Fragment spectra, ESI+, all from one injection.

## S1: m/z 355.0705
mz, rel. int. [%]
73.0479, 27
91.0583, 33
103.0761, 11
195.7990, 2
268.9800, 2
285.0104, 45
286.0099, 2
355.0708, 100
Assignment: Reads as siloxane background ion. RT = 2256 s

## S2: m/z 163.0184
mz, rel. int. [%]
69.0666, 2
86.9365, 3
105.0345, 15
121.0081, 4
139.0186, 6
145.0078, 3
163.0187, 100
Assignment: No confident match or formula. RT = 2260 s

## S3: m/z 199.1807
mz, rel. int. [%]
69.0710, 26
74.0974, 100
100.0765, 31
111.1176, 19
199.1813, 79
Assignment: Low-mass fragments fit 111.1176 C8H15+, 100.0765 C5H10NO+, 74.0974 C4H12N+. RT = 2271 s

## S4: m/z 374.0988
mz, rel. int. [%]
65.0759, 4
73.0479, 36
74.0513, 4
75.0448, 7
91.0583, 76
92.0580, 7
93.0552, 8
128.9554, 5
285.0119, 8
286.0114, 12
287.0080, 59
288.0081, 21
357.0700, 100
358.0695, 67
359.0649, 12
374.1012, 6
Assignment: Low-mass fragments fit 93.0552 C3H9O3+, 75.0448 C3H7O2+. RT = 2299 s

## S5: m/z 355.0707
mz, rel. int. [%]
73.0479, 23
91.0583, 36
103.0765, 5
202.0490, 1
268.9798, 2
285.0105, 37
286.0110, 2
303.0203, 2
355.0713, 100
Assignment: Reads as siloxane background ion. RT = 2299 s

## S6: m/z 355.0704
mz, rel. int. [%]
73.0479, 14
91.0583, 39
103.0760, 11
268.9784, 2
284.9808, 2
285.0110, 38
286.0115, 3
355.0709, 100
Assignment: Reads as siloxane background ion. RT = 2341 s

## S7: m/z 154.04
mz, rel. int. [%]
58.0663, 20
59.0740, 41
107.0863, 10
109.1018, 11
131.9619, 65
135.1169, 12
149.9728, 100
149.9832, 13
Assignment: Unassigned. RT = 2344 s

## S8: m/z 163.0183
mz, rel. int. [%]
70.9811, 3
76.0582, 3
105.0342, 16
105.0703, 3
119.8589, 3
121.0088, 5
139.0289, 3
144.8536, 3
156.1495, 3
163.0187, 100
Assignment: Not annotated. RT = 2377 s

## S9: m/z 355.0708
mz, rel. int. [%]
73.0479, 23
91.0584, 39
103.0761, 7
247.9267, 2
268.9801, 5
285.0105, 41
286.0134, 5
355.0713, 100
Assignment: Reads as siloxane background ion. RT = 2405 s

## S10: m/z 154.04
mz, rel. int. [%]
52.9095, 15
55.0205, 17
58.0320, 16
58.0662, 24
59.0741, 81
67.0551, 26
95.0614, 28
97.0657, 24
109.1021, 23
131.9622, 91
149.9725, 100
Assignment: Unknown. RT = 2422 s

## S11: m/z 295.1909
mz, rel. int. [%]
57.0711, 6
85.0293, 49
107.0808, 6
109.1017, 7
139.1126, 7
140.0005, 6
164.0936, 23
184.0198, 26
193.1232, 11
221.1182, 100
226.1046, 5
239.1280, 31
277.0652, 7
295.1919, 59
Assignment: Low-mass fragments fit 139.1126 C9H15O+, 109.1017 C8H13+, 85.0293 C4H5O2+. RT = 2427 s

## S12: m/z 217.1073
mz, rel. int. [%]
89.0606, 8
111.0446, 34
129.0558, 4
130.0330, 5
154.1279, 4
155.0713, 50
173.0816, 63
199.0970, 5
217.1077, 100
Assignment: Low-mass fragments fit 155.0713 C8H11O3+, 129.0558 C6H9O3+, 111.0446 C6H7O2+, 89.0606 C4H9O2+. RT = 2435 s

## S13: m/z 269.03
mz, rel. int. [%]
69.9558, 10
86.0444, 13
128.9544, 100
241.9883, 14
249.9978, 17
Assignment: Reads as inorganic or metal-containing ion. RT = 2467 s

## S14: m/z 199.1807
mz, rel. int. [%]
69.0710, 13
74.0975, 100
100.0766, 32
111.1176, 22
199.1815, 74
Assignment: Low-mass fragments fit 111.1176 C8H15+, 100.0766 C5H10NO+, 74.0975 C4H12N+. RT = 2495 s

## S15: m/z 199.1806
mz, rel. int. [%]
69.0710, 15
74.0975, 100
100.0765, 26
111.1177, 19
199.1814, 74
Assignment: Low-mass fragments fit 111.1177 C8H15+, 100.0765 C5H10NO+, 74.0975 C4H12N+. RT = 2527 s

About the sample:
Sample origin: Burkholderia_sp
Acquired on: Q Exactive
Preparation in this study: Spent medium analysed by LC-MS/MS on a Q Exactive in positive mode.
Run details: strain: URHA0054; method: Q Exactive, positive mode, LC-MS/MS; material: spent medium; treatment: bacterial isolate incubation in plant exudates
Project: Avena isolates exudates uptake
Keywords: Avena, isolates, exudates, uptake
